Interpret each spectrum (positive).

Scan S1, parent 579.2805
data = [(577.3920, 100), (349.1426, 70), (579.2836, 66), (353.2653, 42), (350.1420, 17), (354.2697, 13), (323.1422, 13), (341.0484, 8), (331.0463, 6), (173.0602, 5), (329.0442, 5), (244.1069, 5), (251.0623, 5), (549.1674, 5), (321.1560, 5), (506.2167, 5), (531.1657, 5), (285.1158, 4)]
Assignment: Best ion formula, uncertain: C25H48NaO11S+. This scan alone may not settle the call. Much of the strong signal is not assigned to this ion. Elutes at 7.1 min.

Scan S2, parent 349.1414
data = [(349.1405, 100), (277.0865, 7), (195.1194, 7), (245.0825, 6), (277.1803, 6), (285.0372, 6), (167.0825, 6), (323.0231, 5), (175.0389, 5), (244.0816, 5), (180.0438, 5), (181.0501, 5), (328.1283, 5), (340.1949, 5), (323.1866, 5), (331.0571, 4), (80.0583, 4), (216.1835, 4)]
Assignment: Best ion formula, uncertain: C20H22NaO4+. This scan alone may not settle the call. Elutes at 7.1 min.

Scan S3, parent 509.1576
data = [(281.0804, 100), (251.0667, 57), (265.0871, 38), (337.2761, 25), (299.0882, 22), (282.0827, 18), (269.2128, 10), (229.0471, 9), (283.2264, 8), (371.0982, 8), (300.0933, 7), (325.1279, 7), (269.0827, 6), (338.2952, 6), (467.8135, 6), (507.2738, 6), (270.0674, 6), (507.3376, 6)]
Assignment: Likely formula C29H26O7 ([M+Na]+, ion C29H26NaO7+). This scan alone may not settle the call. Estimated probability 0.86. Elutes at 7.1 min.
Peaks: 229.0471 C11H10NaO4+; 251.0667 C14H12NaO3+; 265.0871 C17H13O3+; 281.0804 C17H13O4+; 299.0882 C15H16NaO5+

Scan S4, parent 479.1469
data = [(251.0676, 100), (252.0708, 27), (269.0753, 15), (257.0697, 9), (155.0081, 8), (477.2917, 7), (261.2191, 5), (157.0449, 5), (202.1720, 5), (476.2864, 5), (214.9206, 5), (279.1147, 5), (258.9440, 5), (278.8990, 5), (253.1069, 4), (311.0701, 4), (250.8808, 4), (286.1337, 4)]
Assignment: Ion formula C28H24NaO6+; adduct and structure open. This scan alone may not settle the call. Estimated probability 0.97. Elutes at 7.1 min.
Peaks: 251.0676 C14H12NaO3+; 253.1069 C13H17O5+; 311.0701 C21H11O3+

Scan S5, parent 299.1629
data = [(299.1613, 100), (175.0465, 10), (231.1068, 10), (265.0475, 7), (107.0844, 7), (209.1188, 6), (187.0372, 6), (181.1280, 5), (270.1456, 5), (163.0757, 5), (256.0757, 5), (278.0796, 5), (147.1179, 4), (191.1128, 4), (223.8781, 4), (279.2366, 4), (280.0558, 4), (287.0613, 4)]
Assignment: Best ion formula, uncertain: C17H24NaO3+. This scan alone may not settle the call. Elutes at 7.1 min.

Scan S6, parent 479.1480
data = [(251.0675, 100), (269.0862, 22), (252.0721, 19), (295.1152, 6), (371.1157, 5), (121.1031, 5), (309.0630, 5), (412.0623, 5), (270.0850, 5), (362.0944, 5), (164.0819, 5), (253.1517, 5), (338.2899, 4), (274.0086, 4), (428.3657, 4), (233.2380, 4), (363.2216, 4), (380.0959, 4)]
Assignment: Best ion formula, uncertain: C28H24NaO6+. This scan alone may not settle the call. Estimated probability 0.80. Elutes at 7.2 min.
Peaks: 251.0675 C14H12NaO3+

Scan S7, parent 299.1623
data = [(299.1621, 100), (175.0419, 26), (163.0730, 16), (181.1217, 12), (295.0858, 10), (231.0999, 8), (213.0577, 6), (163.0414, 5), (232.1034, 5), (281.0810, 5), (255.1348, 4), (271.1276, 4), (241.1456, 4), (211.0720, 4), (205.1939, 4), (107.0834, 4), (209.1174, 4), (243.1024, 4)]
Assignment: Best ion formula, uncertain: C17H24NaO3+. Elutes at 7.2 min.

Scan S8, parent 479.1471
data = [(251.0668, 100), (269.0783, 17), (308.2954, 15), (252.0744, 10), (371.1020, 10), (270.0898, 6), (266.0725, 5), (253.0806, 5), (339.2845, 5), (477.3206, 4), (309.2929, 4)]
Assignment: Ion formula C28H24NaO6+; adduct and structure open. This scan alone may not settle the call. Estimated probability 0.97. Elutes at 7.2 min.
Peaks: 251.0668 C14H12NaO3+; 252.0744 C14H13NaO3+•; 269.0783 C14H14NaO4+

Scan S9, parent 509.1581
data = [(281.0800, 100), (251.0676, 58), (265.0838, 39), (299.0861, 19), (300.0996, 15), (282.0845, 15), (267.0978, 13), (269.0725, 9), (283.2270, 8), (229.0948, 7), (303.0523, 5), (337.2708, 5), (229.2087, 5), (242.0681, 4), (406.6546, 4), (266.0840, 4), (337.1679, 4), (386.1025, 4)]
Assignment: Reads as metal adduct ion. Estimated probability 0.57. Elutes at 7.2 min.

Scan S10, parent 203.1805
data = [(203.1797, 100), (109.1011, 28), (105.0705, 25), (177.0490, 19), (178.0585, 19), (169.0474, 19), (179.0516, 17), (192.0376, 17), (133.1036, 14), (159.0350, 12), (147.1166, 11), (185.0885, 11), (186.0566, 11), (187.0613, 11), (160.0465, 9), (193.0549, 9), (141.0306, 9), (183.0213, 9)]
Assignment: Ion formula C15H23+; adduct and structure open. This scan alone may not settle the call. Elutes at 7.2 min.

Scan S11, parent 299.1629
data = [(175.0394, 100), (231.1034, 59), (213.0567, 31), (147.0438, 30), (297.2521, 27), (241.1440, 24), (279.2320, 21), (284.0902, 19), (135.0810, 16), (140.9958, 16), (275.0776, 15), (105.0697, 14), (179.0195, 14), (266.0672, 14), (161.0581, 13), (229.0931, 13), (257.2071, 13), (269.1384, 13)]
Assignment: Best ion formula, uncertain: C19H23O3+. This scan alone may not settle the call. Much of the strong signal is not assigned to this ion. Elutes at 7.2 min.

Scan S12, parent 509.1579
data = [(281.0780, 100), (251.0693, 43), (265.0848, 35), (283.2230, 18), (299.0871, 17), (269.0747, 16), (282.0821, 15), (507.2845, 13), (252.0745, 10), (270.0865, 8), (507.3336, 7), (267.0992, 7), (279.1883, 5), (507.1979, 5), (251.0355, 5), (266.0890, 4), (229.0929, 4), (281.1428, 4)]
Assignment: Reads as metal adduct ion. Estimated probability 0.57. Elutes at 7.2 min.

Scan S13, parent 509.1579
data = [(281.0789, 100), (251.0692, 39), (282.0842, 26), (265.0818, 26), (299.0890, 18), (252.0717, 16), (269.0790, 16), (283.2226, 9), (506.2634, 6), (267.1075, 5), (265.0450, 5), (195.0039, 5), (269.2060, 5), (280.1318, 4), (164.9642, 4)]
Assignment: Likely formula C29H26O7 ([M+Na]+, ion C29H26NaO7+). This scan alone may not settle the call. Estimated probability 0.84. Elutes at 7.2 min.
Peaks: 251.0692 C16H11O3+; 269.0790 C14H14NaO4+; 281.0789 C15H14NaO4+; 299.0890 C15H16NaO5+

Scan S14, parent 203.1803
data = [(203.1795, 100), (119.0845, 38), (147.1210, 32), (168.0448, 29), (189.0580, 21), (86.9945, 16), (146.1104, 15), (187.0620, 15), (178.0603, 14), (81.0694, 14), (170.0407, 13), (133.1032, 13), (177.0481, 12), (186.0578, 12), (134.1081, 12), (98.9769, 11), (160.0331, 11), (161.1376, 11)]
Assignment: Ion formula C15H23+; adduct and structure open. This scan alone may not settle the call. Much of the strong signal is not assigned to this ion. Elutes at 7.2 min.

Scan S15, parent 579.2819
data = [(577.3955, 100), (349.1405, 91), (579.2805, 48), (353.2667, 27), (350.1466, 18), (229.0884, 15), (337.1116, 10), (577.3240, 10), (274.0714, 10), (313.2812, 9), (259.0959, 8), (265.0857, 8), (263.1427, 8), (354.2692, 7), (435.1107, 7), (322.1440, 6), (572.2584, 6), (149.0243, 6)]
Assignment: Best ion formula, uncertain: C25H48NaO11S+. This scan alone may not settle the call. Much of the strong signal is not assigned to this ion. Elutes at 7.2 min.

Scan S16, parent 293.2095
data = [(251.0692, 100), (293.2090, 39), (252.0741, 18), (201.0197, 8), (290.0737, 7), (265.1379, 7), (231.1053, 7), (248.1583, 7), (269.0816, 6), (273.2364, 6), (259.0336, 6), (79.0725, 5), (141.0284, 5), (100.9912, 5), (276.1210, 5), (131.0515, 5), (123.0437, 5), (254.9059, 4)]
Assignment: Best ion formula, uncertain: C18H29O3+. This scan alone may not settle the call. Much of the strong signal is not assigned to this ion. Elutes at 7.2 min.

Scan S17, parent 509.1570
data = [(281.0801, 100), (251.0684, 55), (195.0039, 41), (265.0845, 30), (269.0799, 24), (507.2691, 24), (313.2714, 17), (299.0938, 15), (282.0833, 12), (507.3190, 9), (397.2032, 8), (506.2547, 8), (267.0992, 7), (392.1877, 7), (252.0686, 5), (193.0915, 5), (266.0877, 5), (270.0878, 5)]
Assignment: Likely formula C29H26O7 ([M+Na]+, ion C29H26NaO7+). This scan alone may not settle the call. Estimated probability 0.85. Elutes at 7.2 min.
Peaks: 251.0684 C14H12NaO3+; 265.0845 C15H14NaO3+; 267.0992 C15H16NaO3+; 269.0799 C16H13O4+; 281.0801 C17H13O4+

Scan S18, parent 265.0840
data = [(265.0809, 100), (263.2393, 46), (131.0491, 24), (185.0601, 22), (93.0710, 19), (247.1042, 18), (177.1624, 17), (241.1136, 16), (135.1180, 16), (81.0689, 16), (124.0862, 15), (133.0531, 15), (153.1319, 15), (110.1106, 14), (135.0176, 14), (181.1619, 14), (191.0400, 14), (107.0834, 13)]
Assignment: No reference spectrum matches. Formula: undetermined. Small ions: 124.0862 C6H10N3+. Elutes at 7.4 min.

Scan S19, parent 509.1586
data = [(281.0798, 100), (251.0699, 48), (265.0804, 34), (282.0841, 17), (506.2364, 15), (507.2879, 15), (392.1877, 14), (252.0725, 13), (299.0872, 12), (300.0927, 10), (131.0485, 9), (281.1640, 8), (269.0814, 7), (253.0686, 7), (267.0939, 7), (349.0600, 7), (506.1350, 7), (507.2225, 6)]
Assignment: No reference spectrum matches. Tentative formulas, best first: C23H29N2O9S+ (score 0.20, explains 81%). Elutes at 7.4 min.

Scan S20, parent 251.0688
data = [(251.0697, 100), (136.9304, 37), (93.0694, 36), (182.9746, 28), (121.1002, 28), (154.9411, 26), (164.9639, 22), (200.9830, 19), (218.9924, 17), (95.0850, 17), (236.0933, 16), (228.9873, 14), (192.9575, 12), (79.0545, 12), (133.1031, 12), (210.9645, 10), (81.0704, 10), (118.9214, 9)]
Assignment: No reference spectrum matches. Formula: undetermined. Small ions: 95.0850 C7H11+, 93.0694 C7H9+, 81.0704 C6H9+, 79.0545 C6H7+. Elutes at 7.4 min.

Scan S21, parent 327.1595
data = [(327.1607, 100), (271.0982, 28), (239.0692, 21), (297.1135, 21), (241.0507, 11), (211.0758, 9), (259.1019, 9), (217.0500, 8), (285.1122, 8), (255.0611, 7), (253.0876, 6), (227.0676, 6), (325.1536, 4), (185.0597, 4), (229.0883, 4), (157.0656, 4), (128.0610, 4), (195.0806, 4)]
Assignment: Ion formula C20H23O4+; adduct and structure open. This scan alone may not settle the call. Elutes at 7.4 min.

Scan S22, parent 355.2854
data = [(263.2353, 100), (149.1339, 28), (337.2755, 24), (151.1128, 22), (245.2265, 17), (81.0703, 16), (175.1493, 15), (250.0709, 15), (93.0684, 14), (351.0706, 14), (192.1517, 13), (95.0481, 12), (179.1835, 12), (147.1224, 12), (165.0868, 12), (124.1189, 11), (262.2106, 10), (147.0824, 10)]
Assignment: Ion formula C21H39O4+; adduct and structure open. Elutes at 7.4 min.

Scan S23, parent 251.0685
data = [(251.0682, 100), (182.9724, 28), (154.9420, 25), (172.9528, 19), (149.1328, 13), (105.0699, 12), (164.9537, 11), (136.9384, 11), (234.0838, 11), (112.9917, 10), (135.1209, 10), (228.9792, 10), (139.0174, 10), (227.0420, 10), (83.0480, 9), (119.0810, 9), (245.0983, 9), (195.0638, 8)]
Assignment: Best ion formula, uncertain: C14H12NaO3+. This ion alone may not settle the call. Much of the strong signal is not assigned to this ion. Elutes at 7.5 min.

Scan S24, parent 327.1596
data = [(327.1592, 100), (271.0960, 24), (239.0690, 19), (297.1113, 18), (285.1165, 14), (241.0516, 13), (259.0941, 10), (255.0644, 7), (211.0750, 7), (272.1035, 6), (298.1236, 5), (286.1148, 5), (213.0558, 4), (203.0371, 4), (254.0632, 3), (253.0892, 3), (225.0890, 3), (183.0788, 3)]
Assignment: Ion formula C20H23O4+; adduct and structure open. This scan alone may not settle the call. Elutes at 7.5 min.

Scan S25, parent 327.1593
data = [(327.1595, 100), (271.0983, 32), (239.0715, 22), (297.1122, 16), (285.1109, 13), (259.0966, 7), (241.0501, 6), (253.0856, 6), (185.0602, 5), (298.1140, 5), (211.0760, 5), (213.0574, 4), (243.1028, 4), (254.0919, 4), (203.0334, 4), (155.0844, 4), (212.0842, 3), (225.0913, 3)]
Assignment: Likely formula C20H22O4 ([M+H]+, ion C20H23O4+). Elutes at 7.5 min.

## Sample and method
Source: Citrus sinensis
Acquired on: maXis 4G
Study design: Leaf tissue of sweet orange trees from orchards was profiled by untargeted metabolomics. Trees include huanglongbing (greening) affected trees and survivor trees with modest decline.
Preparation in this study: Leaves extracted with ethanol; LC-MS on a maXis 4G QTOF mass spectrometer.
Method: maXis 4G LC-MS
Material: leaf
Extract: ethanol
Dataset: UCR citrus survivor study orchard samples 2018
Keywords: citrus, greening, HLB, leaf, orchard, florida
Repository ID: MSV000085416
